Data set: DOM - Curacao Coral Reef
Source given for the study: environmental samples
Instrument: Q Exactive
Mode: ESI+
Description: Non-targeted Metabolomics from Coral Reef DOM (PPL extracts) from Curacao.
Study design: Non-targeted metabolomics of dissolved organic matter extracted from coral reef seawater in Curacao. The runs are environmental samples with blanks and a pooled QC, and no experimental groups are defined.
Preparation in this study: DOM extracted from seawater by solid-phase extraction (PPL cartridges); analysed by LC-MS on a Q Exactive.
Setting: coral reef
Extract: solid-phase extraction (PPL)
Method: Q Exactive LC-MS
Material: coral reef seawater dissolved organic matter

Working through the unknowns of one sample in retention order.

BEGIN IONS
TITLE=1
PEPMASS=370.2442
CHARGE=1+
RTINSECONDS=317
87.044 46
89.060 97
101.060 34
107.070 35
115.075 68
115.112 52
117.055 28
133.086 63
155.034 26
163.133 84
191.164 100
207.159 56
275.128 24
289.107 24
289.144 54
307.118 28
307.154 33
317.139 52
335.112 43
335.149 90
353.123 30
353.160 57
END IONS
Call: Small ions: 163.133 C8H19O3+, 155.034 C7H7O4+, 133.086 C6H13O3+, 117.055 C5H9O3+, 115.112 C7H15O+, 115.075 C6H11O2+, 107.070 C4H11O3+, 101.060 C5H9O2+, 89.060 C4H9O2+, 87.044 C4H7O2+. No confident formula. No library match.

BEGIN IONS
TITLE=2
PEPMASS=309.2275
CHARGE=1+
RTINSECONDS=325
115.075 6 C6H11O2+
117.055 6 C5H9O3+
117.091 100 C6H13O2+
157.101 6 C12H13+
159.117 6 C12H15+
161.096 7 C11H13O+
171.117 6
175.112 6
175.133 18 C9H19O3+
185.096 6
189.091 8
199.112 6
203.107 12
217.122 10
231.102 9
245.117 11
249.112 5
263.129 10
273.113 7
291.123 14
291.159 6
309.223 14
END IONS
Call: [M+H]+ of C15H32O6; a weak lead is PPG (5), CC(O)COC(C)COC(C)COC(C)COC(C)CO or something close to it.

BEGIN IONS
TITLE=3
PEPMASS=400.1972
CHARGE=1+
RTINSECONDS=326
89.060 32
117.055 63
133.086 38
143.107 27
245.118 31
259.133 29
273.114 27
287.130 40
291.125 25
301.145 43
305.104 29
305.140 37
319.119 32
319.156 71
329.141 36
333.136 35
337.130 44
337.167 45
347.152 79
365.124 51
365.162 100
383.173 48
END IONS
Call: Composition C19H30NO8+; not identified further. This scan alone may not settle the call.

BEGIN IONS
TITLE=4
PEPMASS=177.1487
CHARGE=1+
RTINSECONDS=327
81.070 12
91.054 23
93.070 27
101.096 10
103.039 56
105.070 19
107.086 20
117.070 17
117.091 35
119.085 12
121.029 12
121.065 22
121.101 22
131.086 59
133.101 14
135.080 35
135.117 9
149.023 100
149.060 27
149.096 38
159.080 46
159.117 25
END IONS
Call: Ion C9H21O3+, likely [M+H]+ of C9H20O3; structure open. Much of the strong signal is not assigned to this ion.

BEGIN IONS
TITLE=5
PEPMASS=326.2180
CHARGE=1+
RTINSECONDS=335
87.044 100 C4H7O2+
89.060 20 C4H9O2+
97.029 25 C5H5O2+
101.096 7 C6H13O+
107.070 21 C4H11O3+
117.091 6 C6H13O2+
129.055 6 C6H9O3+
145.122 4 C8H17O2+
147.065 3
163.133 58 C8H19O3+
245.117 4
259.154 7 C13H23O5+
263.128 5
273.113 3
291.123 8
291.159 3
294.134 4
308.152 5
309.133 9
309.170 3
END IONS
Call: Ion C14H32NO7+, likely [M+NH4]+ of C14H28O7; structure open.
Possible structures for C14H28O7 [M+NH4]+ (probability): 14% CCCCOCCOCCOC1OC(C)C(O)C(O)C1O (in silico); 5% CC(C)COCCOCCOC1OC(C)C(O)C(O)C1O; 81% not listed

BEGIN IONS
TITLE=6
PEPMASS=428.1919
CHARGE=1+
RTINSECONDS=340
87.044 24 C4H7O2+
89.060 26 C4H9O2+
229.123 24 C15H17O2+
245.118 23 C15H17O3+
269.117 24 C17H17O3+
287.128 35 C17H19O4+
301.144 27 C18H21O4+
315.123 45 C18H19O5+
329.138 37 C19H21O5+
329.175 25
333.134 49 C18H21O6+
343.117 24 C19H19O6+
347.149 55 C19H23O6+
351.145 31 C18H23O7+
361.129 36 C19H21O7+
365.160 38 C19H25O7+
375.144 69 C20H23O7+
375.182 23
379.139 32 C19H23O8+
393.153 100
393.193 27
411.164 45
END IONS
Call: Ion C20H30NO9+, likely [M+NH4]+ of C20H26O9; structure open.

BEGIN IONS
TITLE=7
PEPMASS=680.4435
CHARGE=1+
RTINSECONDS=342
81.070 6 C6H9+
87.044 18 C4H7O2+
89.060 100 C4H9O2+
99.081 16 C6H11O+
107.071 3
113.096 4
131.070 4 C6H11O3+
133.086 88 C6H13O3+
143.107 7 C8H15O2+
177.112 23 C8H17O4+
187.133 3
231.160 8 C12H23O4+
239.149 4
663.418 6 C30H63O15+
END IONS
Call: [M+NH4]+ of C30H62O15; a weak lead is OCCOCCOCCOCCOCCOCCOCCCCOCCOCCOCCOCCOCCOCCOCCO or something close to it. Class: Organooxygen compounds.
Possible structures for C30H62O15 [M+NH4]+ (probability): 30% CCOCCOCCOCCOCCOCCOCCOCCOCCOCCOCCOCCOCCOCCOCCO; 17% OCCOCCOCCOCCOCCOCCOCCCCOCCOCCOCCOCCOCCOCCOCCO; 53% not listed

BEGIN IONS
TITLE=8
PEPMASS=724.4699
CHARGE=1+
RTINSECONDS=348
81.070 5 C6H9+
87.044 17 C4H7O2+
89.060 100 C4H9O2+
99.081 15 C6H11O+
113.096 4
131.070 3
133.086 80 C6H13O3+
143.107 6 C8H15O2+
175.097 3
177.112 23 C8H17O4+
187.133 4 C10H19O3+
195.123 3
231.159 8 C12H23O4+
239.149 4 C10H23O6+
275.185 3
707.445 4
END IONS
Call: Ion C32H70NO16+, likely [M+NH4]+ of C32H66O16; structure open.

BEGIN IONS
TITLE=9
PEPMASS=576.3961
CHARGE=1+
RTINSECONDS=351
87.044 11 C4H7O2+
89.060 100 C4H9O2+
101.060 8 C5H9O2+
103.075 17 C5H11O2+
117.055 4 C5H9O3+
131.070 4
133.086 67 C6H13O3+
147.102 18 C7H15O3+
177.112 14 C8H17O4+
191.128 9 C9H19O4+
END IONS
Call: Ion C26H58NO12+, likely [M+NH4]+ of C26H54O12; structure open. This scan alone may not settle the call.

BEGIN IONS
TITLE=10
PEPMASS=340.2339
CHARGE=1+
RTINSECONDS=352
83.049 4 C5H7O+
85.029 20 C4H5O2+
87.044 5 C4H7O2+
89.060 13 C4H9O2+
99.044 5 C5H7O2+
101.060 11 C5H9O2+
101.096 6 C6H13O+
107.070 14 C4H11O3+
111.044 10 C6H7O2+
115.039 4
115.112 49 C7H15O+
117.091 5 C6H13O2+
143.070 8 C7H11O3+
163.133 38 C8H19O3+
173.154 10 C10H21O2+
191.164 100 C10H23O3+
259.133 8
277.144 7
287.128 5
305.139 15
305.175 5
323.149 14
END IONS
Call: Ion C15H34NO7+, likely [M+NH4]+ of C15H30O7; structure open. This scan alone may not settle the call.

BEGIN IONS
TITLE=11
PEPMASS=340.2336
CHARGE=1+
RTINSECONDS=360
83.049 4 C5H7O+
85.029 41 C4H5O2+
89.060 11 C4H9O2+
99.044 5 C5H7O2+
101.060 9 C5H9O2+
101.096 4 C6H13O+
107.070 10 C4H11O3+
111.008 4 C5H3O3+
111.044 10 C6H7O2+
115.112 49 C7H15O+
117.055 5 C5H9O3+
117.091 6 C6H13O2+
131.070 7 C6H11O3+
143.034 6 C6H7O4+
163.133 23 C8H19O3+
173.154 11 C10H21O2+
191.164 100 C10H23O3+
259.133 6
277.144 7
287.128 5
305.138 13
323.149 15
END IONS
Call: Tentative composition C15H34NO7+. Another ion of the same compound would help confirm this.

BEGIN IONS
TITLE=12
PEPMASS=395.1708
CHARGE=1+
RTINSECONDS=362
133.101 33 C10H13+
164.071 94
171.116 35 C13H15+
173.096 32 C12H13O+
187.112 32 C13H15O+
196.097 83
215.106 39 C14H15O2+
229.123 43 C15H17O2+
243.138 40 C16H19O2+
257.117 49 C16H17O3+
271.133 51 C17H19O3+
285.148 42 C18H21O3+
299.128 48 C18H19O4+
303.160 34 C18H23O4+
313.144 51 C19H21O4+
317.139 40 C18H21O5+
331.154 70 C19H23O5+
345.134 34 C19H21O6+
349.165 34 C19H25O6+
359.149 54 C20H23O6+
377.157 69
395.170 100 C20H27O8+ (precursor)
END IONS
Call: Ion C20H27O8+, likely [M+H]+ of C20H26O8; structure open.

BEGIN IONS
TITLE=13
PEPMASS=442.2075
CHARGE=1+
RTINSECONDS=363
89.060 61 C4H9O2+
133.086 28 C6H13O3+
241.124 26
283.133 33 C18H19O3+
287.128 31
301.144 50 C18H21O4+
315.123 32 C18H19O5+
315.160 33 C19H23O4+
329.138 46 C19H21O5+
333.133 26 C18H21O6+
343.153 42 C20H23O5+
347.149 49 C19H23O6+
357.134 36 C20H21O6+
361.164 57 C20H25O6+
365.161 39
375.145 44 C20H23O7+
379.180 35
389.156 65
389.198 30
393.158 28
407.172 100
425.186 51
END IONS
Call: Ion C21H32NO9+, likely [M+NH4]+ of C21H28O9; structure open.

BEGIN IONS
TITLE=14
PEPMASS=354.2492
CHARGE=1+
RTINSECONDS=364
85.065 12 C5H9O+
87.044 10 C4H7O2+
89.060 27 C4H9O2+
99.044 19 C5H7O2+
101.060 100 C5H9O2+
101.096 10 C6H13O+
107.070 31 C4H11O3+
129.091 8 C7H13O2+
143.070 13 C7H11O3+
163.133 73 C8H19O3+
175.097 6 C8H15O4+
245.154 7
255.138 6
259.133 8
273.149 13
291.123 7
291.159 13
301.144 13
319.118 7
319.154 25
337.128 10
337.165 22
END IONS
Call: Tentative composition C16H36NO7+.

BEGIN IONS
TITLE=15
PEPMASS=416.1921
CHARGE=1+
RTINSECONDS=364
219.102 34 C13H15O3+
243.102 32
257.117 42 C16H17O3+
261.112 43
275.128 50 C16H19O4+
289.107 34 C16H17O5+
293.139 40 C16H21O5+
303.122 62 C17H19O5+
307.118 36 C16H19O6+
317.138 41 C18H21O5+
321.133 71 C17H21O6+
331.117 37 C18H19O6+
335.149 72 C18H23O6+
339.143 43
349.129 65 C18H21O7+
353.159 54 C18H25O7+
363.144 55 C19H23O7+
363.181 51
367.139 52 C18H23O8+
381.152 100
381.192 43
399.164 36 C19H27O9+
END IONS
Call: Ion C19H30NO9+, likely [M+NH4]+ of C19H26O9; structure open.

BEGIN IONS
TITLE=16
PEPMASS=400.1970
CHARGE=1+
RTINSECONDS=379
213.146 23
245.117 39
259.132 36 C16H19O3+
273.111 29 C16H17O4+
273.148 29
277.143 26 C16H21O4+
287.127 47 C17H19O4+
291.122 35
291.158 24 C17H23O4+
301.143 40 C18H21O4+
305.138 57 C17H21O5+
315.122 23 C18H19O5+
319.153 61 C18H23O5+
323.148 27 C17H23O6+
333.133 42 C18H21O6+
337.164 38 C18H25O6+
347.148 55
347.186 29
351.143 41 C18H23O7+
365.158 100
365.197 26
383.170 49 C19H27O8+
END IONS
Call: Ion C19H30NO8+, likely [M+NH4]+ of C19H26O8; structure open.

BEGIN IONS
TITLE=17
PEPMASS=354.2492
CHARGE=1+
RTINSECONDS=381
75.044 59 C3H7O2+
83.049 6 C5H7O+
85.029 16 C4H5O2+
87.044 10 C4H7O2+
89.060 5 C4H9O2+
99.044 53 C5H7O2+
101.060 14 C5H9O2+
111.044 15 C6H7O2+
115.075 5 C6H11O2+
115.112 51 C7H15O+
125.060 13 C7H9O2+
143.070 17 C7H11O3+
157.086 7 C8H13O3+
163.133 8 C8H19O3+
173.154 11 C10H21O2+
175.097 9 C8H15O4+
191.164 100 C10H23O3+
263.128 6
273.148 6
291.159 6
319.154 12
337.164 13
END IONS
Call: Ion C16H36NO7+, likely [M+NH4]+ of C16H32O7; structure open.

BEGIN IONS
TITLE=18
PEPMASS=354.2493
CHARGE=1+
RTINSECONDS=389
75.044 11 C3H7O2+
85.029 38 C4H5O2+
87.044 14 C4H7O2+
89.060 7 C4H9O2+
99.044 7 C5H7O2+
107.070 6 C4H11O3+
115.112 45 C7H15O+
117.091 15 C6H13O2+
129.055 15 C6H9O3+
143.107 7 C8H15O2+
163.133 16 C8H19O3+
173.154 12 C10H21O2+
191.164 100 C10H23O3+
245.155 7
259.133 7
273.149 13
277.144 9
291.159 15
301.144 9
319.154 28
337.128 8
337.165 25
END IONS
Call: Ion C16H36NO7+, likely [M+NH4]+ of C16H32O7; structure open.

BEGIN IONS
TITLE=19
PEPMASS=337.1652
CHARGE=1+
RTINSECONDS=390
83.049 13 C5H7O+
85.029 8 C4H5O2+
89.060 17 C4H9O2+
99.044 22 C5H7O2+
101.096 9 C6H13O+
107.070 17 C4H11O3+
113.060 15 C6H9O2+
143.070 18 C7H11O3+
148.112 100
163.133 37 C8H19O3+
171.117 10 C13H15+
189.091 8 C12H13O2+
192.102 20
217.122 9 C14H17O2+
231.138 10 C15H19O2+
259.133 11 C16H19O3+
273.149 15 C17H21O3+
277.144 9 C16H21O4+
291.159 11 C17H23O4+
301.145 14
319.154 18 C18H23O5+
337.169 31
END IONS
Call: Ion C18H25O6+, likely [M+H]+ of C18H24O6; structure open.

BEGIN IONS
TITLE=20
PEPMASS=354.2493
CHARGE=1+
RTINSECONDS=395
75.044 29 C3H7O2+
83.049 9 C5H7O+
85.029 35 C4H5O2+
87.044 11 C4H7O2+
89.060 13 C4H9O2+
99.044 31 C5H7O2+
101.060 9 C5H9O2+
107.070 11 C4H11O3+
111.044 27 C6H7O2+
115.076 8 C6H11O2+
115.112 49 C7H15O+
117.055 18 C5H9O3+
143.070 14 C7H11O3+
163.133 28 C8H19O3+
173.154 11 C10H21O2+
175.097 7 C8H15O4+
191.164 100 C10H23O3+
273.148 15
291.159 15
301.144 10
319.154 32
337.165 28
END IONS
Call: Ion C16H36NO7+, likely [M+NH4]+ of C16H32O7; structure open.

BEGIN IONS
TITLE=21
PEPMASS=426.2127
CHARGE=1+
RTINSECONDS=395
127.075 74 C7H11O2+
267.138 19 C18H19O2+
271.133 23
285.149 31 C18H21O3+
295.135 19
299.165 22 C19H23O3+
313.143 37 C19H21O4+
317.139 21 C18H21O5+
327.159 38 C20H23O4+
331.154 51 C19H23O5+
345.132 20
345.170 59 C20H25O5+
349.165 23 C19H25O6+
355.152 20
359.149 35 C20H23O6+
363.143 24
363.181 42 C20H27O6+
373.164 55 C21H25O6+
377.163 38
391.127 27
391.177 100
409.189 50
END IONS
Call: Ion C21H32NO8+, likely [M+NH4]+ of C21H28O8; structure open.

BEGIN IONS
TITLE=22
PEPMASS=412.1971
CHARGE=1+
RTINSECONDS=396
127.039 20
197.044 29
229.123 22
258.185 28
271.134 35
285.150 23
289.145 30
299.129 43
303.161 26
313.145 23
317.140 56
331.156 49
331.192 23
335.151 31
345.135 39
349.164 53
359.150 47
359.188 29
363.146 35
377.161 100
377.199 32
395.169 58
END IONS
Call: Composition C20H30NO8+; not identified further.
